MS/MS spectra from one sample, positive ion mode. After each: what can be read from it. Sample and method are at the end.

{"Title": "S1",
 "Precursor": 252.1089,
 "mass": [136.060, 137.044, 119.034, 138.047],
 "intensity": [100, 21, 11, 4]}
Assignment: Tentatively Deoxyadenosine, Nc1ncnc2c1ncn2C1CC(O)C(CO)O1 (C10H13N5O3, [M+H]+). Confidence 0.60. tR 22 s.
Candidates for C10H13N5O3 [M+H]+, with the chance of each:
  Deoxyadenosine, Nc1ncnc2c1ncn2C1CC(O)C(CO)O1, p=0.60
  5'-deoxyadenosine, CC1OC(n2cnc3c(N)ncnc32)C(O)C1O, p=0.04
  cordycepin, Nc1ncnc2c1ncn2C1OC(CO)CC1O, p=0.04
  something else, p=0.32
Annotated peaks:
  m/z 137.044 C5H5N4O+
  m/z 136.060 C5H6N5+
  m/z 119.034 C5H3N4+

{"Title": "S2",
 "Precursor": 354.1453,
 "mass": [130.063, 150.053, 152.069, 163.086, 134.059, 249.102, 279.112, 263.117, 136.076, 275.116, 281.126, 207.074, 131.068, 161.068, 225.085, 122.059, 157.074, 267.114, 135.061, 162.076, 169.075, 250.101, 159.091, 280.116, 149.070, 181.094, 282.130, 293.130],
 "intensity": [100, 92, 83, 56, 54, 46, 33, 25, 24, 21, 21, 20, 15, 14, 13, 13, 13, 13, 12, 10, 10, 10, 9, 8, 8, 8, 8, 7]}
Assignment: C19H20N3O4+; most likely C19H19N3O4 as [M+H]+. No structure assigned. Confidence 0.84. tR 170 s.
Candidates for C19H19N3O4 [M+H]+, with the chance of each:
  Cc1ncc(CO)c(C2NC(C(=O)O)Cc3c2[nH]c2ccccc32)c1O, p=0.46
  Cc1ncc(CO)c(C=NC(Cc2c[nH]c3ccccc23)C(=O)O)c1O, p=0.09
  O=C(O)C1=CC(=CC=NC(Cc2c[nH]c3ccccc23)C(=O)O)CCN1, p=0.03
  something else, p=0.42
Annotated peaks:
  m/z 281.126 C17H17N2O2+ (C2H3NO2 lost)
  m/z 279.112 C17H15N2O2+ (C2H5NO2 lost)
  m/z 275.116 C18H15N2O+ (CH5NO3 lost)
  m/z 263.117 C17H15N2O+ (C2H5NO3 lost)
  m/z 225.085 C10H13N2O4+
  m/z 207.074 C10H11N2O3+
  m/z 169.075 C11H9N2+
  m/z 162.076 C6H12NO4+
  m/z 159.091 C10H11N2+
  m/z 157.074 C10H9N2+
  m/z 152.069 C8H10NO2+
  m/z 150.053 C8H8NO2+
  m/z 149.070 C8H9N2O+
  m/z 134.059 C8H8NO+
  m/z 130.063 C9H8N+
  m/z 122.059 C7H8NO+

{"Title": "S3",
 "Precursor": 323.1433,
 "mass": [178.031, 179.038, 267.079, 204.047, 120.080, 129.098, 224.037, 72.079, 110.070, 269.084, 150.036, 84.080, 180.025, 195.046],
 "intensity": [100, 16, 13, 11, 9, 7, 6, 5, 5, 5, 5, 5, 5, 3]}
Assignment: C16H23N2O3S+; most likely C16H22N2O3S as [M+H]+. No structure assigned. Confidence 0.77. tR 171 s.
Annotated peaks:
  m/z 224.037 C10H10NO3S+ (C6H13N lost)
  m/z 204.047 C11H10NOS+
  m/z 179.038 C9H9NOS+•
  m/z 178.031 C9H8NOS+
  m/z 150.036 C8H8NS+
  m/z 120.080 C8H10N+
  m/z 84.080 C5H10N+

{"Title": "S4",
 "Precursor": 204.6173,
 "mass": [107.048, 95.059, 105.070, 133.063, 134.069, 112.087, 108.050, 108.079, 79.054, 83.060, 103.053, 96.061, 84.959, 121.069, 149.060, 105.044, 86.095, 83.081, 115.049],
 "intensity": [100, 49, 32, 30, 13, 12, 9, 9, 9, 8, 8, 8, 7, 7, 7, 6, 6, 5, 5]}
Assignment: No confident formula. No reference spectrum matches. tR 181 s.

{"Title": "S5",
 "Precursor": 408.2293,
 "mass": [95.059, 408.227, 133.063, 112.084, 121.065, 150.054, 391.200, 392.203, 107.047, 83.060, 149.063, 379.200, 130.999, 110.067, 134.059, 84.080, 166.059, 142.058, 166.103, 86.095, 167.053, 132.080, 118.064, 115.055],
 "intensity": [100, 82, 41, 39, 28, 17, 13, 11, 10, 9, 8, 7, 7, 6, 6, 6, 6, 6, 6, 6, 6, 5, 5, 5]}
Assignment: Precursor loses NH3 to 391.200. By mass alone: 132.080 C9H10N+, 118.064 C8H8N+, 95.059 C5H7N2+, 86.095 C5H12N+, 84.080 C5H10N+, 83.060 C4H7N2+. Formula candidates: C19H35N3NaO3S+ 0.16. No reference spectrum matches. tR 181 s.

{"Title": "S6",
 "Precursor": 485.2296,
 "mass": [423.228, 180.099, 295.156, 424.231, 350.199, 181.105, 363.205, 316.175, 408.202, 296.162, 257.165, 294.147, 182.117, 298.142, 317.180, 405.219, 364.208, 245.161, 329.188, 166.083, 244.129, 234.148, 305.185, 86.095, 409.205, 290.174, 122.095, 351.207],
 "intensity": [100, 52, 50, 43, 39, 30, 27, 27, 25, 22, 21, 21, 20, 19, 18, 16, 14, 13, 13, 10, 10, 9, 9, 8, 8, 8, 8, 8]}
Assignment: By mass alone: 122.095 C8H12N+, 86.095 C5H12N+. No confident formula. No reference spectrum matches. tR 183 s.

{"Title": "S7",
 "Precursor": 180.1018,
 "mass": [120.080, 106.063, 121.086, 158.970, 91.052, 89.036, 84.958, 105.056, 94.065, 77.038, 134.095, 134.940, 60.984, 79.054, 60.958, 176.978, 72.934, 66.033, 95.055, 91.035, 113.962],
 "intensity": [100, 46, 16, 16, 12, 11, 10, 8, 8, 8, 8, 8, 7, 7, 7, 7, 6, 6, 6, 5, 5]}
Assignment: C10H14NO2+; most likely C10H13NO2 as [M+H]+. No structure assigned. Much of the strong signal is not assigned to this ion. tR 192 s.

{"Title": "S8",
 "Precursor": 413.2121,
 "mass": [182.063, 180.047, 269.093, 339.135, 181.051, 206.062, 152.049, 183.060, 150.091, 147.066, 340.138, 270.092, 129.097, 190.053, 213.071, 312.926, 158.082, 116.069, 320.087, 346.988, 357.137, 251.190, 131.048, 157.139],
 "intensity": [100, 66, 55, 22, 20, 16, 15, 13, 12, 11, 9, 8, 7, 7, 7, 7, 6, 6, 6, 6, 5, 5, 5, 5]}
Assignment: By mass alone: 152.049 C11H6N+, 116.069 C5H10NO2+. No confident formula. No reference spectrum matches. tR 194 s.

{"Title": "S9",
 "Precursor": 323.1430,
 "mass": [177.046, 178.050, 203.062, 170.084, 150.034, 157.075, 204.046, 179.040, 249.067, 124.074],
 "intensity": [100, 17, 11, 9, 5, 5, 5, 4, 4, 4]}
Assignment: Formula candidates: C16H23N2O3S+ 0.35. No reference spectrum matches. tR 202 s.

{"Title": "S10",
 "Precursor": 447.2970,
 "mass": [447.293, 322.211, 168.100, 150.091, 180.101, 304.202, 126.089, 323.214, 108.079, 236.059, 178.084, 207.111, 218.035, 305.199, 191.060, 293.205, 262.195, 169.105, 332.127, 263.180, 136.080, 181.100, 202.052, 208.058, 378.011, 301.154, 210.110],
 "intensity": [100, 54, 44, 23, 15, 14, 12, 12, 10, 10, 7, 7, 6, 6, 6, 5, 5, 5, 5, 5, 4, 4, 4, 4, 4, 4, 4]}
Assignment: Ion formula probably C24H39N4O4+. Confidence 0.78. tR 216 s.
Annotated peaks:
  m/z 447.293 C24H39N4O4+ (precursor)
  m/z 322.211 C17H28N3O3+
  m/z 305.199 C21H25N2+
  m/z 304.202 C22H26N+
  m/z 210.110 C11H16NO3+
  m/z 208.058 C10H10NO4+
  m/z 207.111 C11H15N2O2+
  m/z 191.060 C13H7N2+
  m/z 181.100 C14H13+
  m/z 180.101 C10H14NO2+
  m/z 178.084 C10H12NO2+
  m/z 168.100 C9H14NO2+
  m/z 150.091 C9H12NO+
  m/z 108.079 C7H10N+

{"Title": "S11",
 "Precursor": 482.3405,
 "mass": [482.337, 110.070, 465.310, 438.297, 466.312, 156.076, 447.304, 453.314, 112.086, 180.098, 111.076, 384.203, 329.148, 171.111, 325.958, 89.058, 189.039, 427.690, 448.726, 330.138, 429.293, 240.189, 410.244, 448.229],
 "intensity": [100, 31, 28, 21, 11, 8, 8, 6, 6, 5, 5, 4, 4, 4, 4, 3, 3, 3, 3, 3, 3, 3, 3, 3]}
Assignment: Precursor loses NH3 to 465.310. By mass alone: 110.070 C5H8N3+. Commonly read as 110.070 (histidine immonium), though other structures fit. No confident formula. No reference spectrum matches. tR 223 s.

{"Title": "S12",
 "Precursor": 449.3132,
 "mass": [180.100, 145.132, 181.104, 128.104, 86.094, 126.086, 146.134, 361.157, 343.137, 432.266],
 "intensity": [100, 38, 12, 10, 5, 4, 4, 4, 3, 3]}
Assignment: Formula candidates: C24H41N4O4+ 0.22. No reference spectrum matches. tR 225 s.

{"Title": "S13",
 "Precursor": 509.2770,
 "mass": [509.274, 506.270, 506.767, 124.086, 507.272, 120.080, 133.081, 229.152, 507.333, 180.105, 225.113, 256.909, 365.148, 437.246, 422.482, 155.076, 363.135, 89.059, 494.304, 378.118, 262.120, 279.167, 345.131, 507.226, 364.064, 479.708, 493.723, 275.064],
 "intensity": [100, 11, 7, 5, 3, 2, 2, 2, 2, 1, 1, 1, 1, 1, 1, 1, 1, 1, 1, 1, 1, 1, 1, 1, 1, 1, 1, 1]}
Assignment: By mass alone: 124.086 C6H10N3+, 120.080 C8H10N+, 89.059 C4H9O2+. Commonly read as 120.080 (phenylalanine immonium), though other structures fit. No confident formula. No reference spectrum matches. tR 225 s.

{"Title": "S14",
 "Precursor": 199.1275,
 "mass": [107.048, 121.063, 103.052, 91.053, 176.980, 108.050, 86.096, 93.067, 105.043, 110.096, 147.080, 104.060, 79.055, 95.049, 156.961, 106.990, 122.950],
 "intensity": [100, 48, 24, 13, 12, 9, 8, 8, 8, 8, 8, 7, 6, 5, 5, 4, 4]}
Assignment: By mass alone: 110.096 C7H12N+, 86.096 C5H12N+. No confident formula. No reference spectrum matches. tR 248 s.

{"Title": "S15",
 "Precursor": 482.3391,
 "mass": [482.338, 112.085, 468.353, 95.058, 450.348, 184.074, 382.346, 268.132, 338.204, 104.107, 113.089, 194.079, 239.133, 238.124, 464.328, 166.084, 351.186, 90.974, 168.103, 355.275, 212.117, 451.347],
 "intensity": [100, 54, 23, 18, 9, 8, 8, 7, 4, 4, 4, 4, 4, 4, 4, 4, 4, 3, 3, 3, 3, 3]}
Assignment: By mass alone: 112.085 C5H10N3+, 104.107 C5H14NO+. No confident formula. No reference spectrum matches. tR 272 s.

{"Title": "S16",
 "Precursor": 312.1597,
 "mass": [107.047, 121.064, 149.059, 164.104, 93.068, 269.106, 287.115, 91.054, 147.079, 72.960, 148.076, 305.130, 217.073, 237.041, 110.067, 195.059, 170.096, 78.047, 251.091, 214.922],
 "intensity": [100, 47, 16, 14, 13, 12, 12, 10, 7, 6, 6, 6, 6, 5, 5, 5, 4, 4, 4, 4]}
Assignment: Ion formula probably C19H22NO3+. The call may need more than this one scan. Much of the strong signal is not assigned to this ion. tR 282 s.

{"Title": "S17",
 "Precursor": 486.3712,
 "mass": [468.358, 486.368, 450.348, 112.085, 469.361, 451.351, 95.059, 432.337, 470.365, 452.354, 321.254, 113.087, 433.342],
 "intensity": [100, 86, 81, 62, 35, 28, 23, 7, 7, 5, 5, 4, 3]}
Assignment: By mass alone: 112.085 C5H10N3+, 95.059 C5H7N2+. No confident formula. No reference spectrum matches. tR 290 s.

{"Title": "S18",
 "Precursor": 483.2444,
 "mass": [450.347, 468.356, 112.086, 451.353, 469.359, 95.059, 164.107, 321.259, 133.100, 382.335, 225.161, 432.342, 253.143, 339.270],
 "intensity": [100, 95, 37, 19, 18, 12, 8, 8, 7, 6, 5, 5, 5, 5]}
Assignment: By mass alone: 133.100 C10H13+, 112.086 C5H10N3+. No confident formula. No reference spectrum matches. tR 292 s.

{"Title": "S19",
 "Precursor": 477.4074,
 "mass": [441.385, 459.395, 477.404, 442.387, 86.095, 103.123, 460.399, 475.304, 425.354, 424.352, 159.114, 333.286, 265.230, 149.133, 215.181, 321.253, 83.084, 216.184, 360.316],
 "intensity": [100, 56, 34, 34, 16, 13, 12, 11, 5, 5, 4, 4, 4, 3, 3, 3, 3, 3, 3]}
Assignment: By mass alone: 103.123 C5H15N2+, 86.095 C5H12N+. Commonly read as 86.095 (leucine or isoleucine immonium), though other structures fit. No confident formula. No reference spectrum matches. tR 293 s.

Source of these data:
Organism or sample type: Homo sapiens
MS platform: maXis
Preparation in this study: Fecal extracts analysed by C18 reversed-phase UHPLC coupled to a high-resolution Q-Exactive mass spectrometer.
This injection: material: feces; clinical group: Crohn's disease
Title: IBD Severity Part 2 Human Samples
Keywords: Human, IBD, Fecal, Serum
